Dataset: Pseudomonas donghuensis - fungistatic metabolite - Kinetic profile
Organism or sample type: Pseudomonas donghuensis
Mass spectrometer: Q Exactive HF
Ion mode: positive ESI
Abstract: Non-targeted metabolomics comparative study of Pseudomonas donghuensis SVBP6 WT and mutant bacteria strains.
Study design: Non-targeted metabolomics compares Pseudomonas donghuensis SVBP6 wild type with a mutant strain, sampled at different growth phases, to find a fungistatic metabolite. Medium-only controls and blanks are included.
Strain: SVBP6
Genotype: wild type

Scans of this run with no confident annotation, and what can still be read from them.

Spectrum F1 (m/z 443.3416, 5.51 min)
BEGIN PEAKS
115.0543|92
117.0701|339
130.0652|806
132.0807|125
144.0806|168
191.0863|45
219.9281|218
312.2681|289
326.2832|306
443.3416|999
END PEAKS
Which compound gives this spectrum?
Fragments: 312.2681 C22H34N+, 144.0806 C10H10N+, 130.0652 C9H8N+, 117.0701 C9H9+. C31H43N2+; most likely C31H42N2 as [M+H]+. No structure assigned.
Possible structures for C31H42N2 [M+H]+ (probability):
  CCCCCCCCCCCCC(Cc1c[nH]c2ccccc12)Cc1c[nH]c2ccccc12 (in silico) (0.10)
  none of these (0.90)

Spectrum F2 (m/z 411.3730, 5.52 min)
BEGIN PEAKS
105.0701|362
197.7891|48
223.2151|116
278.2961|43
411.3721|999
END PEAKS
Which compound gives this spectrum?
Tentative composition C28H47N2+.

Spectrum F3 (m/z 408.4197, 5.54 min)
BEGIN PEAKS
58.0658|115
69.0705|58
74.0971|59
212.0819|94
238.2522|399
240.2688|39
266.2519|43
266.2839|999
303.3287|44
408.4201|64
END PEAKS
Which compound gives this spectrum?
Fragments: 266.2839 C18H36N+, 238.2522 C16H32N+, 74.0971 C4H12N+, 69.0705 C5H9+, 58.0658 C3H8N+. Tentative composition C27H54NO+.

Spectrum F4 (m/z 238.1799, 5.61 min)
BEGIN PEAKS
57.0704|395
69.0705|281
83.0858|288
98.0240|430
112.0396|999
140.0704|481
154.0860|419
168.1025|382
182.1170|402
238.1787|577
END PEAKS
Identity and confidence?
Neutral losses: C4H8 to 182.1170. Formula candidates: C14H24NO2+ 0.69. If right, neutral C14H23NO2, [M+H]+. Assuming C14H24NO2+: assigned ions: 154.0860 C8H12NO2+, 140.0704 C7H10NO2+, 112.0396 C5H6NO2+, 98.0240 C4H4NO2+. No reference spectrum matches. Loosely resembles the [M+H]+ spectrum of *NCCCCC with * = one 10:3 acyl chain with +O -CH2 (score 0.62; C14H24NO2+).

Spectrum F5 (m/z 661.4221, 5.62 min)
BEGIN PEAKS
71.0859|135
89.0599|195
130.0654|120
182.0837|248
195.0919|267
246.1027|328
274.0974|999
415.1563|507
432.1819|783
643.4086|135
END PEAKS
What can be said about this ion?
Low-mass fragments fit 130.0654 C9H8N+, 89.0599 C4H9O2+, 71.0859 C5H11+. Possible markers: 89.0599 (polyethylene glycol unit). No formula scored well. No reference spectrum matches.

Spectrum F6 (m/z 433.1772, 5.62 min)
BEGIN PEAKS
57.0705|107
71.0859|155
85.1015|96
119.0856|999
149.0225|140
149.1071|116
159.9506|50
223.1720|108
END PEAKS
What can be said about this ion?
Low-mass fragments fit 149.1071 C9H13N2+, 119.0856 C9H11+, 71.0859 C5H11+. No formula scored well. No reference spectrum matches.

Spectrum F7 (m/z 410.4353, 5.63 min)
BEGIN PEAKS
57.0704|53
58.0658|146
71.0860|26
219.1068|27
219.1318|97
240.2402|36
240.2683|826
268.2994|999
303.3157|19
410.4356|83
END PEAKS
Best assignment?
Fragment formulas: 268.2994 C18H38N+, 240.2683 C16H34N+, 58.0658 C3H8N+, 57.0704 C4H9+. Tentative composition C27H56NO+.

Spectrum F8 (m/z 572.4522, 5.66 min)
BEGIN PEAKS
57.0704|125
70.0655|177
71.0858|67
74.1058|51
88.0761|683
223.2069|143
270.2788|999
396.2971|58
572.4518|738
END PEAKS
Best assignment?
Formula candidates: C32H62NO7+ 0.77. Assuming C32H62NO7+: main product ions: 270.2788 C17H36NO+, 88.0761 C4H10NO+, 70.0655 C4H8N+. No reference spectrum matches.

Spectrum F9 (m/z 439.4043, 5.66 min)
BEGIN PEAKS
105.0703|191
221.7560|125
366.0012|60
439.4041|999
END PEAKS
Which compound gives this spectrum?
Tentative composition C30H51N2+.

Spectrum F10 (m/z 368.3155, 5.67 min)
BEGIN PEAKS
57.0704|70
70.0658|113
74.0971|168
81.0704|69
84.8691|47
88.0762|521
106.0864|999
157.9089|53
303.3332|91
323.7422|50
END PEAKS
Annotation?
Fragment formulas: 106.0864 C4H12NO2+, 88.0762 C4H10NO+, 81.0704 C6H9+, 74.0971 C4H12N+, 70.0658 C4H8N+, 57.0704 C4H9+. Tentatively the lipid FA 18:2 amide of diethanolamine (C22H41NO3, [M+H]+).

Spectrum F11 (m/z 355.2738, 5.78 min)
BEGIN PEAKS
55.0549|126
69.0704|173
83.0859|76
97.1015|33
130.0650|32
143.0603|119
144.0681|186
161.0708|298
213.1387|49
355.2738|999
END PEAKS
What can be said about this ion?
Tentative composition C23H35N2O+.

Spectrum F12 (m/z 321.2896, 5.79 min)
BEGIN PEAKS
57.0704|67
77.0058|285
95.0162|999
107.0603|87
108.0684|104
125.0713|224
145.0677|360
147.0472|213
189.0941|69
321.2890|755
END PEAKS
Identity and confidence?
Low-mass fragments fit 125.0713 C6H9N2O+, 107.0603 C6H7N2+, 57.0704 C4H9+. No formula scored well. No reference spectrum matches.

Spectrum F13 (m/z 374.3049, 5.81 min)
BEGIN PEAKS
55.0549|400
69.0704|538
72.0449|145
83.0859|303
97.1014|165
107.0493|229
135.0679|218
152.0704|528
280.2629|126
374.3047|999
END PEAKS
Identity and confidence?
Fragment formulas: 152.0704 C8H10NO2+, 69.0704 C5H9+, 55.0549 C4H7+. Tentative composition C24H40NO2+.

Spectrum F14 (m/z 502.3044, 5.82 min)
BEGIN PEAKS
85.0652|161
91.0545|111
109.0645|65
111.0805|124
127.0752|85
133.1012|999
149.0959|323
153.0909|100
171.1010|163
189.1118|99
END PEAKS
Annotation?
Low-mass fragments fit 149.0959 C10H13O+, 133.1012 C10H13+, 85.0652 C5H9O+. No formula scored well. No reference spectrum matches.

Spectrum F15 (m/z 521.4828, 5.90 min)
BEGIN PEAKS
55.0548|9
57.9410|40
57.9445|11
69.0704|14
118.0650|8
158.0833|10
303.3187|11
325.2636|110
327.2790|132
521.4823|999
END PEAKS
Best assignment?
Low-mass fragments fit 118.0650 C8H8N+, 69.0704 C5H9+. No formula scored well. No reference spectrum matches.

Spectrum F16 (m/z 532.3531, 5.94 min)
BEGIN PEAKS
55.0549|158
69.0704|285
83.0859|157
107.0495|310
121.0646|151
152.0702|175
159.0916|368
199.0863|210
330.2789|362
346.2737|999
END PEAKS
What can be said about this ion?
Low-mass fragments fit 159.0916 C10H11N2+, 107.0495 C7H7O+, 83.0859 C6H11+. Possible markers: 159.0916 (tryptophan immonium). Formula candidates: C33H46N3O3+ 0.41. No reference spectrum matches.

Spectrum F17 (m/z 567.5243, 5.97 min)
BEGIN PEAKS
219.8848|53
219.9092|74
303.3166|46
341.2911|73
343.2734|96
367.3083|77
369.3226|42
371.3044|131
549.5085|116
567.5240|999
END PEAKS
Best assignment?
No formula scored well. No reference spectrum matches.

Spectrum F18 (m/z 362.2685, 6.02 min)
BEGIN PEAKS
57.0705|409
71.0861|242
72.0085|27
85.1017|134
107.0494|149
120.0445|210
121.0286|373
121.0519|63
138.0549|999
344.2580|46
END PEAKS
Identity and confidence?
Fragments: 138.0549 C7H8NO2+, 121.0286 C7H5O2+, 71.0861 C5H11+, 57.0705 C4H9+. C22H36NO3+; most likely C22H35NO3 as [M+H]+. No structure assigned.

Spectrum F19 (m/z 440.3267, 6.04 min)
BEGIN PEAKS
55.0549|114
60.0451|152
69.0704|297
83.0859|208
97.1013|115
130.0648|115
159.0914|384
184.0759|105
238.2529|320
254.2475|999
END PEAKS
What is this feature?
Low-mass fragments fit 159.0914 C10H11N2+, 97.1013 C7H13+, 83.0859 C6H11+. Possible markers: 159.0914 (tryptophan immonium). Formula candidates: C27H42N3O2+ 0.47. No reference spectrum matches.

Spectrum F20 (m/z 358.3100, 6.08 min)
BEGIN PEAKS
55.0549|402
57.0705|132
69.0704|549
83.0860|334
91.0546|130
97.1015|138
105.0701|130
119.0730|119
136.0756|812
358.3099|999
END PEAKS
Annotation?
Main product ions: 136.0756 C8H10NO+, 69.0704 C5H9+. Tentative composition C24H40NO+.

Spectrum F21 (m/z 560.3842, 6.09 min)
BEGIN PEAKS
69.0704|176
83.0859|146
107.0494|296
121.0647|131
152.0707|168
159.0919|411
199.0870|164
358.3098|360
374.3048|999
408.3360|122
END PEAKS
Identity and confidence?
Low-mass fragments fit 159.0919 C10H11N2+, 152.0707 C8H10NO2+, 107.0494 C7H7O+. Possible markers: 159.0919 (tryptophan immonium). Formula candidates: C35H50N3O3+ 0.39. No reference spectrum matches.

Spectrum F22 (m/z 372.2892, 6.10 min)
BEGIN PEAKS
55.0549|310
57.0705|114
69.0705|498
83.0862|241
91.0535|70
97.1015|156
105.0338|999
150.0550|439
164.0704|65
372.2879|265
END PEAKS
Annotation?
Peaks explained: 150.0550 C8H8NO2+, 105.0338 C7H5O+, 97.1015 C7H13+, 83.0862 C6H11+, 69.0705 C5H9+, 55.0549 C4H7+. Tentative composition C24H38NO2+.

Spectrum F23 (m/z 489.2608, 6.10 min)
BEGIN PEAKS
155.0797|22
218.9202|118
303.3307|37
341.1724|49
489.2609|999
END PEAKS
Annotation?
Composition C29H38NaO5+; not identified further. Another ion of the same compound would help confirm this.

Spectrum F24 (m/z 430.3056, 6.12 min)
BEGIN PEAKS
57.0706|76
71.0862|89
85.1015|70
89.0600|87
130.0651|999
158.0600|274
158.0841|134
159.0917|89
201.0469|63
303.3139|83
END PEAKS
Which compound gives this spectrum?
Low-mass fragments fit 159.0917 C10H11N2+, 130.0651 C9H8N+, 89.0600 C4H9O2+. Possible markers: 130.0651 (indole methylene). Formula candidates: C25H40N3O3+ 0.39. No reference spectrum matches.

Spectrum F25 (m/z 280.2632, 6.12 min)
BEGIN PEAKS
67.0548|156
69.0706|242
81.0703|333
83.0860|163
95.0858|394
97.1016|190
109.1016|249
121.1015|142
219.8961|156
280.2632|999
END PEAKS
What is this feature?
Fragments: 109.1016 C8H13+, 95.0858 C7H11+, 81.0703 C6H9+, 69.0706 C5H9+. Tentatively the lipid FA 18:2 amide (C18H33NO, [M+H]+).

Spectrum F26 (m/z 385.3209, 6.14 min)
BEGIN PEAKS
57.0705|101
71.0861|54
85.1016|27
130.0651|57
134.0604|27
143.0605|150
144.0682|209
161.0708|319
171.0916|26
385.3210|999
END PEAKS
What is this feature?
Assigned ions: 161.0708 C9H9N2O+, 143.0605 C9H7N2+, 57.0705 C4H9+. C25H41N2O+; most likely C25H40N2O as [M+H]+. No structure assigned.

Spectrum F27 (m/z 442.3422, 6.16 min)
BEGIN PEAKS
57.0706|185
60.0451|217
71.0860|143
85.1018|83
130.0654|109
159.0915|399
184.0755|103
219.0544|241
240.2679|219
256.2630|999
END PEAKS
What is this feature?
Low-mass fragments fit 159.0915 C10H11N2+, 130.0654 C9H8N+, 71.0860 C5H11+. Possible markers: 159.0915 (tryptophan immonium). Formula candidates: C27H44N3O2+ 0.36. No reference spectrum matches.

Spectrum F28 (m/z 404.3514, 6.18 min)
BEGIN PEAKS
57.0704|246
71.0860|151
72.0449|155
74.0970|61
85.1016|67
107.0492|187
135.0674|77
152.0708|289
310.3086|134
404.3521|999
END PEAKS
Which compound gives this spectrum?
Formula candidates: C26H46NO2+ 0.74. If right, neutral C26H45NO2, [M+H]+. Assuming C26H46NO2+: main product ions: 152.0708 C8H10NO2+, 107.0492 C7H7O+, 85.1016 C6H13+, 72.0449 C3H6NO+, 71.0860 C5H11+, 57.0704 C4H9+. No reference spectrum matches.

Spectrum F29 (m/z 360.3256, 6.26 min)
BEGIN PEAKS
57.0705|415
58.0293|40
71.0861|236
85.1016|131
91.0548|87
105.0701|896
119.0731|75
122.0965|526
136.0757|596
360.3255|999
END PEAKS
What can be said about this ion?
Assigned ions: 136.0757 C8H10NO+, 122.0965 C8H12N+, 105.0701 C8H9+, 85.1016 C6H13+, 71.0861 C5H11+, 57.0705 C4H9+. C24H42NO+; most likely C24H41NO as [M+H]+. No structure assigned.

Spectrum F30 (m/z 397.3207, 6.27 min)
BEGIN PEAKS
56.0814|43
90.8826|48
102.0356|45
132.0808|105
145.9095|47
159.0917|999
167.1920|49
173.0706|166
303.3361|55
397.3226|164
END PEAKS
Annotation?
Fragment formulas: 173.0706 C10H9N2O+, 159.0917 C10H11N2+, 132.0808 C9H10N+. Tentative composition C26H41N2O+.

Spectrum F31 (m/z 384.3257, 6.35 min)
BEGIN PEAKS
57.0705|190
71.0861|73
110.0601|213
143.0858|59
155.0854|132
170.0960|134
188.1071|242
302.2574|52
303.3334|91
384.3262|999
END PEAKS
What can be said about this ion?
Fragment formulas: 188.1071 C12H14NO+, 110.0601 C6H8NO+, 57.0705 C4H9+. Tentative composition C26H42NO+.

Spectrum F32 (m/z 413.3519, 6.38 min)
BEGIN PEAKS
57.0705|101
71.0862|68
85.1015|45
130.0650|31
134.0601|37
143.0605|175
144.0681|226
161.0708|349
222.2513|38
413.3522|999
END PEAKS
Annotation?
Formula candidates: C27H45N2O+ 0.76. If right, neutral C27H44N2O, [M+H]+. Assuming C27H45N2O+: fragments: 161.0708 C9H9N2O+, 143.0605 C9H7N2+, 57.0705 C4H9+. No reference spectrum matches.

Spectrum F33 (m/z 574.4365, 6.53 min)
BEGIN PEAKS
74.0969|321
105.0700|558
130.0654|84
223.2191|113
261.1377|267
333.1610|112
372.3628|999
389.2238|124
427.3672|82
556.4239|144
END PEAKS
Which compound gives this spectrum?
Low-mass fragments fit 130.0654 C9H8N+, 105.0700 C8H9+, 74.0969 C4H12N+. Formula candidates: C37H56N3O2+ 0.60. If right, neutral C37H55N3O2, [M+H]+. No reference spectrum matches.

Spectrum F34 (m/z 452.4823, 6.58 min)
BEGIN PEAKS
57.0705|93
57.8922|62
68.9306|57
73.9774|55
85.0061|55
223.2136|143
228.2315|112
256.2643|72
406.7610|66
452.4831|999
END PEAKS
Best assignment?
Composition C30H62NO+; not identified further. This scan alone may not settle the call.
